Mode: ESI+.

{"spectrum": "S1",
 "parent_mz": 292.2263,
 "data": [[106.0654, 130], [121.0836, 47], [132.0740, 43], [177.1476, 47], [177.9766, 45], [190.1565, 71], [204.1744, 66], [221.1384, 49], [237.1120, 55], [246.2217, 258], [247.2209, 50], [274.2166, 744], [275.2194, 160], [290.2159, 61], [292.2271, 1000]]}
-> Ion C18H30NO2+, likely [M+H]+ of C18H29NO2; structure open. This scan alone may not settle the call. tR 5.1 min.

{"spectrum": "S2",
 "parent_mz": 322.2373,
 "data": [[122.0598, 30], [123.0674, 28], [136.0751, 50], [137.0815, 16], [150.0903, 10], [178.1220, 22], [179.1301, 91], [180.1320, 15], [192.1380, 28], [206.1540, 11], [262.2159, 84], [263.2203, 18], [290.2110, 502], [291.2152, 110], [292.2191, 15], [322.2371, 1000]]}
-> Losses from the precursor: CH4O to 290.2110, C2H4O2 to 262.2159. [M+H]+ of C19H31NO3; a weak lead is methyl 12-(5-hydroxy-6-methyl-2-pyridinyl)dodecanoate, COC(=O)CCCCCCCCCCCc1ccc(O)c(C)n1 or something close to it. tR 5.3 min.
Structure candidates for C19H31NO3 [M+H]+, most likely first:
- methyl 12-(5-hydroxy-6-methyl-2-pyridinyl)dodecanoate, COC(=O)CCCCCCCCCCCc1ccc(O)c(C)n1 0.27
- not listed 0.73

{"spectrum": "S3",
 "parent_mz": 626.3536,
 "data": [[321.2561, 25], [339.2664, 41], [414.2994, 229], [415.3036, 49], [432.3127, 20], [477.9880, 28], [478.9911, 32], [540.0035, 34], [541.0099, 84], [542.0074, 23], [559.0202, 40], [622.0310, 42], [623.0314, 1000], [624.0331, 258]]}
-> Ion C32H52NO11+, likely [M+H]+ of C32H51NO11; structure open. Some main peaks are unassigned, so the spectrum may be mixed. tR 5.4 min.

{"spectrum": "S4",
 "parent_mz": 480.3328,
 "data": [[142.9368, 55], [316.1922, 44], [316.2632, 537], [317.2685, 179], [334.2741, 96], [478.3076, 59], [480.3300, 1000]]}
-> Losses from the precursor: C6H10O4 to 334.2741. Ranked ion formulas (unconfirmed): C27H46NO6+, score 0.18. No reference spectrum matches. tR 5.6 min.

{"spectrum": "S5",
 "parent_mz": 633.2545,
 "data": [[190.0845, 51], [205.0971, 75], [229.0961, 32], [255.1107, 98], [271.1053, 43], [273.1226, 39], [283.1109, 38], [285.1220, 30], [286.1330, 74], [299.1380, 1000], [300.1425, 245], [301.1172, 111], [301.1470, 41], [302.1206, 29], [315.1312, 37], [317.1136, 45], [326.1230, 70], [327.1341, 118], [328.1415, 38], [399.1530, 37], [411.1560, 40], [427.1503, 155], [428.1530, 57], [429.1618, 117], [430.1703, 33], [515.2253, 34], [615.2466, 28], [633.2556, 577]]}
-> Ion formula probably C33H37N4O9+. tR 5.8 min.

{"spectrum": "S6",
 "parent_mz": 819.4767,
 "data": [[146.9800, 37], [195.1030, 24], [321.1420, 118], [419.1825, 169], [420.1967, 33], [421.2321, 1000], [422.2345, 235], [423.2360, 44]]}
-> Ion formula probably C36H78NaO14P2+. tR 7.4 min.

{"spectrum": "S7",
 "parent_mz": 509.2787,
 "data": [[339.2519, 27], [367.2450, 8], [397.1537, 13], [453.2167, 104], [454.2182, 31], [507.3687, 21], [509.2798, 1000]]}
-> Losses from the precursor: C4H8 to 453.2167. [M+Na]+ of C29H43O4P; best candidate, uncertain: CC(C)(C)c1cc2c(c(C(C)(C)C)c1)OP(=O)(O)Oc1c(cc(C(C)(C)C)cc1C(C)(C)C)C2. Another ion of the same compound would help confirm this. tR 8.3 min.

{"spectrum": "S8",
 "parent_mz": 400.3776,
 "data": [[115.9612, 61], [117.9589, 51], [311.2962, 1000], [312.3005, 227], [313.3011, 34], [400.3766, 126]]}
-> Ion formula C24H50NO3+; adduct and structure open. This scan alone may not settle the call. tR 8.3 min.

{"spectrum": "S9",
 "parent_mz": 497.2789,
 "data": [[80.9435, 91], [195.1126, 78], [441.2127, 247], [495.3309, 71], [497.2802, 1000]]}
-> Ion formula probably C32H37N2O3+. This scan alone may not settle the call. tR 8.5 min.

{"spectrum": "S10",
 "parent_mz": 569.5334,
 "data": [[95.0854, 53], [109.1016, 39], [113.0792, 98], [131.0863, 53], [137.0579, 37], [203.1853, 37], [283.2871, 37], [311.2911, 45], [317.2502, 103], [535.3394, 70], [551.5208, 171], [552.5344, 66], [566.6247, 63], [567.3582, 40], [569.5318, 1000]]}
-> Losses from the precursor: H2O to 551.5208. Low-mass fragments fit 109.1016 C8H13+, 95.0854 C7H11+. Formula: undetermined. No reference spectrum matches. tR 9.0 min.

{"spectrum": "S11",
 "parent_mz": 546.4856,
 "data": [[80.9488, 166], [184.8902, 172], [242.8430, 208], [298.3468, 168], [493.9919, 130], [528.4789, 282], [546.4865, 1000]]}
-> Ion formula probably C35H64NO3+. This scan alone may not settle the call. tR 9.7 min.

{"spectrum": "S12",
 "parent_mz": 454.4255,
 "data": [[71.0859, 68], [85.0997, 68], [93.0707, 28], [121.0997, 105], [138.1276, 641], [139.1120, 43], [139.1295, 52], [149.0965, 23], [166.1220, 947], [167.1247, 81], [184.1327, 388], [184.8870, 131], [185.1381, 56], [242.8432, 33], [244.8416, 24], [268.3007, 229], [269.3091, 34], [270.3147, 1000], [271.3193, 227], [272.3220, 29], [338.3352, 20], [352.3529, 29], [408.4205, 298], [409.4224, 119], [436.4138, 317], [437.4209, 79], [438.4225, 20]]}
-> Losses from the precursor: H2O to 436.4138, CH2O2 to 408.4205. [M+H]+ of C28H55NO3; a weak lead is 10-(octadecylamino)-10-oxodecanoic acid, CCCCCCCCCCCCCCCCCCNC(=O)CCCCCCCCC(=O)O or something close to it. tR 9.7 min.
Structure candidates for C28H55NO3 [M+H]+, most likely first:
- 10-(octadecylamino)-10-oxodecanoic acid, CCCCCCCCCCCCCCCCCCNC(=O)CCCCCCCCC(=O)O 0.69
- not listed 0.31

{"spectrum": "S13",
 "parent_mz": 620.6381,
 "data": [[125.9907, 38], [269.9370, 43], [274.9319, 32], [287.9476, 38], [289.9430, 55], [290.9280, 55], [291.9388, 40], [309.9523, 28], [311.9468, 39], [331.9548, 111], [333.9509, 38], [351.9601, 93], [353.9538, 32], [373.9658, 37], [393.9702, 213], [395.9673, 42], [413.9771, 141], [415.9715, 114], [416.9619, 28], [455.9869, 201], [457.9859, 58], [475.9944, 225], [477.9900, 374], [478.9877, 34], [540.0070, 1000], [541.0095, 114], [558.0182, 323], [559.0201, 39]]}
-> Reads as inorganic or metal-containing ion. This scan alone may not settle the call. tR 10.5 min.

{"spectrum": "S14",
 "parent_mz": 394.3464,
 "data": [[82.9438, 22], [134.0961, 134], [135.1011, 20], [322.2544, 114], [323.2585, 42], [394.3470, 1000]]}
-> [M+H]+ of C28H43N, probably DODPA, CC(C)(C)CC(C)(C)c1ccc(Nc2ccc(C(C)(C)CC(C)(C)C)cc2)cc1. Likely class: Benzene and substituted derivatives. This scan alone may not settle the call. tR 10.5 min.
Structure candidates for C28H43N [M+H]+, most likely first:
- DODPA, CC(C)(C)CC(C)(C)c1ccc(Nc2ccc(C(C)(C)CC(C)(C)C)cc2)cc1 0.72
- CCC(C)CC(C)(C)c1ccc(Nc2ccc(C(C)(C)CC(C)(C)C)cc2)cc1 0.08
- not listed 0.20

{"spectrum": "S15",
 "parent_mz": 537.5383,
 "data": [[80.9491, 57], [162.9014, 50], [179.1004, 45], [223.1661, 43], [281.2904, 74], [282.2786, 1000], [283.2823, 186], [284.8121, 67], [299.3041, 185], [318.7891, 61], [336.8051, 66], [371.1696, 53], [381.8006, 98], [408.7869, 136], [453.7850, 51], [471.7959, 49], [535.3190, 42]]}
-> [M+H]+ of C34H68N2O2; a weak lead is N-[2-(hexadecanoylamino)ethyl]hexadecanamide, CCCCCCCCCCCCCCCC(=O)NCCNC(=O)CCCCCCCCCCCCCCC or something close to it. tR 10.8 min.
Structure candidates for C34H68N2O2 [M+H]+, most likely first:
- N-[2-(hexadecanoylamino)ethyl]hexadecanamide, CCCCCCCCCCCCCCCC(=O)NCCNC(=O)CCCCCCCCCCCCCCC 0.63
- not listed 0.37

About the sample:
Source: Homo sapiens
Instrument: maXis
Preparation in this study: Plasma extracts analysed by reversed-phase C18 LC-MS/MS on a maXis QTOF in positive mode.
Material: blood plasma
Method: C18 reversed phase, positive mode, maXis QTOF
Project: ONR - Human-Plasma - QTOF
